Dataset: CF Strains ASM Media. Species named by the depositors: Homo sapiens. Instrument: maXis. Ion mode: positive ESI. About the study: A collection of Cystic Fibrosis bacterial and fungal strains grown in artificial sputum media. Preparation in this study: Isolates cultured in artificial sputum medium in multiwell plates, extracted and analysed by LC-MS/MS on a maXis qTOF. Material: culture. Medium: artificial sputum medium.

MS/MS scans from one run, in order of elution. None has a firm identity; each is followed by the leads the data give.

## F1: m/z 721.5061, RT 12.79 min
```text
87.035(10)
157.086(10)
184.066(12)
231.096(15)
255.157(15)
363.167(15)
439.194(22)
463.295(12)
464.288(14)
495.262(43) (C30H40O4P+)
496.267(31)
533.324(10)
537.397(15)
538.393(22)
551.327(44) (C34H48O4P+ loss of C10H22N2)
551.408(13)
552.329(31) (C33H47NO4P+ loss of C11H23N)
605.552(12)
607.387(51) (C38H56O4P+ loss of C6H14N2)
608.401(27)
609.388(16)
663.443(31)
664.448(19) (C41H63NO4P+ loss of C3H7N)
665.456(12)
675.358(10)
685.432(100)
689.587(11)
719.640(16)
```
Tentative composition C44H70N2O4P+. Another ion of the same compound would help confirm this.

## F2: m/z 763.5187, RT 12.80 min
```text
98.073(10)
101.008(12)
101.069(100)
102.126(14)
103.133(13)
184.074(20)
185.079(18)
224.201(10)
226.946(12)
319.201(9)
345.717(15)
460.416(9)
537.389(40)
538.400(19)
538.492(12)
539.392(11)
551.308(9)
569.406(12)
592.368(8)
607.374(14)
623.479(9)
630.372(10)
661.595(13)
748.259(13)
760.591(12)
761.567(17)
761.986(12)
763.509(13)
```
Tentative composition C42H77NaO8P+. Another ion of the same compound would help confirm this. Some main peaks are unassigned, so the spectrum may be mixed.

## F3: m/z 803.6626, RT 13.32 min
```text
75.991(6)
86.097(9) (C5H12N+)
147.001(7)
183.875(6)
184.073(100) (C5H15NO4P+)
195.023(5)
216.915(7)
232.849(10)
241.037(5)
306.279(8) (C20H36NO+)
396.346(7) (C24H46NO3+)
414.218(5)
507.854(6)
564.285(6)
648.975(7)
658.382(5)
659.589(5)
661.344(6)
661.606(14)
662.612(10) (C42H80NO4+ loss of C3H12NO3P)
676.578(8) (C42H79NO3P+ loss of C3H13NO4)
677.970(7)
698.537(7)
759.491(7)
761.399(5)
800.544(5)
801.669(8)
803.667(11) (C45H92N2O7P+ precursor)
```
Tentative composition C45H92N2O7P+.
